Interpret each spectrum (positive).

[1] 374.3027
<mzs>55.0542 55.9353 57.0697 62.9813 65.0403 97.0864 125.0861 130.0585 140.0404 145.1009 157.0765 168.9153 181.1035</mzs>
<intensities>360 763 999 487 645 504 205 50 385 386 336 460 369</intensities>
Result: Tentative composition C22H41NNaO2+. Another ion of the same compound would help confirm this. Much of the strong signal is not assigned to this ion. It comes off at 5.8 min.

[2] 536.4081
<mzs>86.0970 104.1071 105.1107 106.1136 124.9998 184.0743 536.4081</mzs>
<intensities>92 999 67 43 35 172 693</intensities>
<ion>"C5H12N+" "C5H14NO+" "" "" "" "" "C28H59NO6P+ (precursor)"</ion>
Result: C28H59NO6P+; most likely C28H58NO6P as [M+H]+. No structure assigned. Class: Glycerophospholipids. This scan alone may not settle the call. (p = 0.85). It comes off at 5.5 min.
Ranked candidates for C28H58NO6P [M+H]+: CCCCCCCCCCCCCCCCCCOCC(CP(=O)([O-])OCC[N+](C)(C)C)OC(C)=O: 5%; CCCCCCCCCCCCC=CCCCCCOCC(COP(=O)([O-])OCC[N+](C)(C)C)OC: 5%; other: 90%

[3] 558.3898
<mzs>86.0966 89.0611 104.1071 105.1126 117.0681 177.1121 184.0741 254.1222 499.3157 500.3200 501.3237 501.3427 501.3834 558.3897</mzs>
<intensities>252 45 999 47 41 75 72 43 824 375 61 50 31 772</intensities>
<ion>"C5H12N+" "" "C5H14NO+" "" "" "" "" "" "C25H49NaO6P+ (C3H9N lost)" "" "" "" "" "C28H58NNaO6P+ (precursor)"</ion>
Result: C28H58NNaO6P+; most likely C28H58NO6P as [M+Na]+. No structure assigned. Class: Glycerophospholipids. (p = 0.94). It comes off at 5.5 min.

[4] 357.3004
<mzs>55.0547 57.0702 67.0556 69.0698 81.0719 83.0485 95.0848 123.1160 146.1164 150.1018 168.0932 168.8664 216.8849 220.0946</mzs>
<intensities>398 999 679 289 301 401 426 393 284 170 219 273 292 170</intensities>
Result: C21H41O4+; most likely C21H40O4 as [M+H]+. No structure assigned. It comes off at 5.7 min.

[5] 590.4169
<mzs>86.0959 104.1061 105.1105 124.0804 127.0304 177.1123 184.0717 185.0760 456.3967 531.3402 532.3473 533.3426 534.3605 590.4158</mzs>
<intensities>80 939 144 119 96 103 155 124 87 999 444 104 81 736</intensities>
<ion>"C5H12N+" "C5H14NO+" "" "" "" "" "" "" "" "C26H53NaO7P+ (C3H9N lost)" "" "" "" "C29H62NNaO7P+ (precursor)"</ion>
Result: C29H62NNaO7P+; most likely C29H62NO7P as [M+Na]+. No structure assigned. Class: Glycerophospholipids. Another ion of the same compound would help confirm this. (p = 0.79). It comes off at 5.7 min.

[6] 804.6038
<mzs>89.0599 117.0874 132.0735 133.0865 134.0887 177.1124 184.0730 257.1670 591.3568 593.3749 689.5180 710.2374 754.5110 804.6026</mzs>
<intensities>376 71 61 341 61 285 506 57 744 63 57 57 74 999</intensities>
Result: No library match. No confident formula. By mass alone: 133.0865 C6H13O3+, 89.0599 C4H9O2+. It comes off at 5.7 min.

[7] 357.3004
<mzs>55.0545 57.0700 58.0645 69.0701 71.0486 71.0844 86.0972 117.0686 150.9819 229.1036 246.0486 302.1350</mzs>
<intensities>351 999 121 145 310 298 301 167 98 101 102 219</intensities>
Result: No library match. No confident formula. By mass alone: 69.0701 C5H9+, 58.0645 C3H8N+, 57.0700 C4H9+, 55.0545 C4H7+. It comes off at 5.7 min.

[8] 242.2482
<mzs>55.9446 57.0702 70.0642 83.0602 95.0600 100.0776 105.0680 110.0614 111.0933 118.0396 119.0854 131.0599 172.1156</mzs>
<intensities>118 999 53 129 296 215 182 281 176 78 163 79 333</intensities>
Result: Tentative composition C15H32NO+. Much of the strong signal is not assigned to this ion. It comes off at 5.6 min.

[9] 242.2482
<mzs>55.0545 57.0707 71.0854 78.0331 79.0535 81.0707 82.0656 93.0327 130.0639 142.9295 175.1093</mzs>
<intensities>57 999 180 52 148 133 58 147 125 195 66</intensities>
<ion>"C4H7+" "C4H9+" "C5H11+" "" "C6H7+" "C6H9+" "C5H8N+" "" "" "" ""</ion>
Result: Composition C15H32NO+; not identified further. This scan alone may not settle the call. (p = 0.97). It comes off at 5.7 min.

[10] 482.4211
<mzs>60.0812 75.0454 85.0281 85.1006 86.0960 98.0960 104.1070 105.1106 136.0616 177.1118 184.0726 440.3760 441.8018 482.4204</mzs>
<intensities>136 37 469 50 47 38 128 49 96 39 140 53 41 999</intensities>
<ion>"C3H10N+" "" "C4H5O2+" "C6H13+" "C5H12N+" "C6H12N+" "C5H14NO+" "" "" "" "" "" "" "C29H56NO4+ (precursor)"</ion>
Result: Composition C29H56NO4+; not identified further. Class: Fatty Acyls. This scan alone may not settle the call. (p = 0.98). It comes off at 5.7 min.

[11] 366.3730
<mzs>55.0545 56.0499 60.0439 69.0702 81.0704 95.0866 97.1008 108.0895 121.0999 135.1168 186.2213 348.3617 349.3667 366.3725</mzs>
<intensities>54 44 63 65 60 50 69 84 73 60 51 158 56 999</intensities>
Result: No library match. No confident formula. Losses from the precursor: H2O to 348.3617. By mass alone: 135.1168 C10H15+, 97.1008 C7H13+, 81.0704 C6H9+, 69.0702 C5H9+, 60.0439 C2H6NO+, 56.0499 C3H6N+, 55.0545 C4H7+. It comes off at 5.7 min.

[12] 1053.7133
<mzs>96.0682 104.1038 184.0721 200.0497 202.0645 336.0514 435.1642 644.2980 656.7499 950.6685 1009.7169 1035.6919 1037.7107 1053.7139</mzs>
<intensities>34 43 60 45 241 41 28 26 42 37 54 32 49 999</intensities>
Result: Tentative composition C58H101O16+. Another ion of the same compound would help confirm this. It comes off at 5.8 min.

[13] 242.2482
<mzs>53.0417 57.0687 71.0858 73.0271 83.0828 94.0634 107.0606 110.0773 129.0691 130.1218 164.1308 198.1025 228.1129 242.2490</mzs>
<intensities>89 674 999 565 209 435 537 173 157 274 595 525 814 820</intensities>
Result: C15H32NO+; most likely C15H31NO as [M+H]+. No structure assigned. Much of the strong signal is not assigned to this ion. It comes off at 5.7 min.

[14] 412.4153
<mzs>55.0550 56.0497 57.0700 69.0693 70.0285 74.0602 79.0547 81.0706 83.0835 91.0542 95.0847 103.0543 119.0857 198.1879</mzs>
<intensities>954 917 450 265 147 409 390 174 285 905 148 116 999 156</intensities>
<ion>"C4H7+" "C3H6N+" "C4H9+" "C5H9+" "C3H4NO+" "C3H8NO+" "C6H7+" "C6H9+" "" "C7H7+" "C7H11+" "" "C9H11+" ""</ion>
Result: C26H54NO2+; most likely C26H53NO2 as [M+H]+. No structure assigned. This scan alone may not settle the call. (p = 0.84). It comes off at 5.5 min.

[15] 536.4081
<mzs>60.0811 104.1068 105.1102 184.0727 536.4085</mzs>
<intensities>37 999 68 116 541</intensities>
<ion>"" "C5H14NO+" "" "" "C28H59NO6P+ (precursor)"</ion>
Result: Likely the lipid LPC O-20:1 (C28H58NO6P, [M+H]+). (p = 0.86). It comes off at 5.5 min.

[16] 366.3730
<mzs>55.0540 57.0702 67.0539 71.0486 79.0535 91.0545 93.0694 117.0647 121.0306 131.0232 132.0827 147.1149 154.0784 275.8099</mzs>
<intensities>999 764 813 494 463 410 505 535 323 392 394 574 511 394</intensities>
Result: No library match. Ranked ion formulas (unconfirmed): C24H48NO+, score 0.60. The first would be C24H47NO as [M+H]+. Assuming C24H48NO+: fragments: 93.0694 C7H9+, 91.0545 C7H7+, 79.0535 C6H7+, 71.0486 C4H7O+, 67.0539 C5H7+, 57.0702 C4H9+, 55.0540 C4H7+. It comes off at 5.7 min.

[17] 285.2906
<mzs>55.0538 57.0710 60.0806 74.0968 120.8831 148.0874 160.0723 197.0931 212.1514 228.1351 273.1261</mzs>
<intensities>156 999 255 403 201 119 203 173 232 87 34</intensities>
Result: Tentative composition C17H37N2O+. It comes off at 5.5 min.

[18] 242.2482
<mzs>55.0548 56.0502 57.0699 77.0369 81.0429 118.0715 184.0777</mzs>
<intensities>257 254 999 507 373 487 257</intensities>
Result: Composition C15H32NO+; not identified further. Much of the strong signal is not assigned to this ion. It comes off at 5.6 min.

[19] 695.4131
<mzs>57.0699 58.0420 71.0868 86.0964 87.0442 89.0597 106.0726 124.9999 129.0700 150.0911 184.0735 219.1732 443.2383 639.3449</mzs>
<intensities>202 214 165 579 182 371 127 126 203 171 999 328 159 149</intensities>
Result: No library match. No confident formula. By mass alone: 150.0911 C9H12NO+, 129.0700 C10H9+, 89.0597 C4H9O2+, 87.0442 C4H7O2+, 86.0964 C5H12N+, 57.0699 C4H9+. It comes off at 5.8 min.

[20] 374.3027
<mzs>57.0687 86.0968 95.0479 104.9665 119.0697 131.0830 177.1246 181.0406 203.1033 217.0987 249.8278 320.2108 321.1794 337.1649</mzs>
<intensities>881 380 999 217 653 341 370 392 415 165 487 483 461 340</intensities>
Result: Composition C22H41NNaO2+; not identified further. Another ion of the same compound would help confirm this. It comes off at 5.8 min.

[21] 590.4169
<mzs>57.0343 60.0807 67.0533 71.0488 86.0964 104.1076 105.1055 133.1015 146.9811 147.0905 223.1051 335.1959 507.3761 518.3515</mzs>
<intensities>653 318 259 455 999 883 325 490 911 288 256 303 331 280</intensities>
<ion>"C3H5O+" "C3H10N+" "C5H7+" "C4H7O+" "C5H12N+" "C5H14NO+" "" "C10H13+" "C2H5NaO4P+" "" "" "C14H33NaO5P+" "" ""</ion>
Result: C29H62NNaO7P+; most likely C29H62NO7P as [M+Na]+. No structure assigned. Class: Glycerophospholipids. This scan alone may not settle the call. (p = 0.83). It comes off at 5.7 min.
Ranked candidates: CCCCCCCCCCCCCCCCCCC(COCC(O)COP(=O)([O-])OCC[N+](C)(C)C)OC as [M+Na]+ (in silico): 7%; CCCCCCCCCCCCCCCCCCOCC(OC)C(COP(=O)(O)OCC[N+](C)(C)C)OC as [M+Na]+: 6%; other: 87%

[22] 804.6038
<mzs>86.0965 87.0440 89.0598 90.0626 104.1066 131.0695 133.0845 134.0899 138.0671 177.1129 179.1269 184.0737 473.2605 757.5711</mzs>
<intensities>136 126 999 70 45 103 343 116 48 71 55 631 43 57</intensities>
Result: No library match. No confident formula. By mass alone: 89.0598 C4H9O2+, 87.0440 C4H7O2+, 86.0965 C5H12N+. It comes off at 5.7 min.

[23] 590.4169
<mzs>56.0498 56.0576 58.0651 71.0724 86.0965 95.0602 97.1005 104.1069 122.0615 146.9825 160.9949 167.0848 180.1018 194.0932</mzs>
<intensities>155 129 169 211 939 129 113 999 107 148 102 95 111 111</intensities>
<ion>"C3H6N+" "" "C3H8N+" "" "C5H12N+" "" "C7H13+" "C5H14NO+" "" "C2H5NaO4P+" "" "C13H11+" "C10H14NO2+" ""</ion>
Result: C29H62NNaO7P+; most likely C29H62NO7P as [M+Na]+. No structure assigned. Class: Glycerophospholipids. This scan alone may not settle the call. (p = 0.83). It comes off at 5.6 min.
Ranked candidates: CCCCCCCCCCCCCCCCCCC(COCC(O)COP(=O)([O-])OCC[N+](C)(C)C)OC as [M+Na]+ (in silico): 7%; CCCCCCCCCCCCCCCCCCOCC(OC)C(COP(=O)(O)OCC[N+](C)(C)C)OC as [M+Na]+: 6%; other: 87%

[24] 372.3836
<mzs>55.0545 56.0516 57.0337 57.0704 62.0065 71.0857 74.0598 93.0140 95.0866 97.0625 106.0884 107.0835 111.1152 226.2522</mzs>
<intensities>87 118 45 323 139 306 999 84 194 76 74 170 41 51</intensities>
<ion>"C4H7+" "" "C3H5O+" "C4H9+" "" "C5H11+" "C3H8NO+" "" "" "" "" "" "" "C15H32N+"</ion>
Result: Tentative composition C23H50NO2+. This scan alone may not settle the call. (p = 0.77). It comes off at 5.5 min.
Ranked candidates for C23H46O2 [M+NH4]+: Tricosanoate, CCCCCCCCCCCCCCCCCCCCCCC(=O)O: 30%; tetradecyl 7-methyloctanoate, CCCCCCCCCCCCCCOC(=O)CCCCCC(C)C: 4%; nonadecyl butanoate, CCCCCCCCCCCCCCCCCCCOC(=O)CCC: 3%; icosyl propanoate, CCCCCCCCCCCCCCCCCCCCOC(=O)CC: 3%; other: 60%

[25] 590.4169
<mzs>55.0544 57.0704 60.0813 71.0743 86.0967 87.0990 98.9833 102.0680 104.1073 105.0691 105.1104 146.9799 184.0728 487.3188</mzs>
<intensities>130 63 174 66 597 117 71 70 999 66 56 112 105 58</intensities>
<ion>"C4H7+" "C4H9+" "C3H10N+" "" "C5H12N+" "" "" "" "C5H14NO+" "C8H9+" "" "" "" ""</ion>
Result: C29H62NNaO7P+; most likely C29H62NO7P as [M+Na]+. No structure assigned. Class: Glycerophospholipids. This scan alone may not settle the call. (p = 0.83). It comes off at 5.6 min.
Ranked candidates: CCCCCCCCCCCCCCCCCCC(COCC(O)COP(=O)([O-])OCC[N+](C)(C)C)OC as [M+Na]+ (in silico): 7%; CCCCCCCCCCCCCCCCCCOCC(OC)C(COP(=O)(O)OCC[N+](C)(C)C)OC as [M+Na]+: 6%; other: 87%

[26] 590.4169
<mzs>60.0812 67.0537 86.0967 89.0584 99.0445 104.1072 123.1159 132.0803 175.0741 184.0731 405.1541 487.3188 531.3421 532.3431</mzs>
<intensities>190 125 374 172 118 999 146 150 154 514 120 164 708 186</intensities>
<ion>"C3H10N+" "C5H7+" "C5H12N+" "" "C5H7O2+" "C5H14NO+" "C9H15+" "C9H10N+" "" "" "" "" "C26H53NaO7P+ (C3H9N lost)" ""</ion>
Result: C29H62NNaO7P+; most likely C29H62NO7P as [M+Na]+. No structure assigned. Class: Glycerophospholipids. This scan alone may not settle the call. (p = 0.83). It comes off at 5.7 min.
Ranked candidates: CCCCCCCCCCCCCCCCCCC(COCC(O)COP(=O)([O-])OCC[N+](C)(C)C)OC as [M+Na]+ (in silico): 7%; CCCCCCCCCCCCCCCCCCOCC(OC)C(COP(=O)(O)OCC[N+](C)(C)C)OC as [M+Na]+: 6%; other: 87%

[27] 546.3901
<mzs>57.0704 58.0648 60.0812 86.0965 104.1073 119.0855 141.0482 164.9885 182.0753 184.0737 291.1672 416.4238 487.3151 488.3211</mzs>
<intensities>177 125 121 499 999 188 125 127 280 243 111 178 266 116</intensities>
<ion>"C4H9+" "C3H8N+" "C3H10N+" "C5H12N+" "C5H14NO+" "C9H11+" "" "" "" "" "" "" "C24H49NaO6P+ (C3H9N lost)" ""</ion>
Result: C27H58NNaO6P+; most likely C27H58NO6P as [M+Na]+. No structure assigned. Class: Glycerophospholipids. (p = 0.90). It comes off at 5.5 min.
Ranked candidates for C27H58NO6P [M+Na]+: Edelfosine, CCCCCCCCCCCCCCCCCCOCC(COP(=O)([O-])OCC[N+](C)(C)C)OC: 46%; other: 54%

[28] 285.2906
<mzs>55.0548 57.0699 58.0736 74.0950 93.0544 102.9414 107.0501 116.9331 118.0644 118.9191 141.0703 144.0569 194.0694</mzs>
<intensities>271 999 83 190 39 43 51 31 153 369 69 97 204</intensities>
<ion>"C4H7+" "C4H9+" "" "" "" "" "" "" "" "" "" "" ""</ion>
Result: Tentative composition C17H37N2O+. (p = 0.63). It comes off at 5.5 min.

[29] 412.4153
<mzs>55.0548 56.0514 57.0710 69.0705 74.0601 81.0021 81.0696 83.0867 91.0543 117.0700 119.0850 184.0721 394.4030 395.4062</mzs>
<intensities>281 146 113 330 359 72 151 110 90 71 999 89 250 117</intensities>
<ion>"C4H7+" "" "" "C5H9+" "C3H8NO+" "" "C6H9+" "" "C7H7+" "" "C9H11+" "" "C26H52NO+ (H2O lost)" ""</ion>
Result: C26H54NO2+; most likely C26H53NO2 as [M+H]+. No structure assigned. This scan alone may not settle the call. (p = 0.85). It comes off at 5.5 min.

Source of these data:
Organism or sample type: Tunicata
Instrument: 6545 Q-TOF LC/MS
Preparation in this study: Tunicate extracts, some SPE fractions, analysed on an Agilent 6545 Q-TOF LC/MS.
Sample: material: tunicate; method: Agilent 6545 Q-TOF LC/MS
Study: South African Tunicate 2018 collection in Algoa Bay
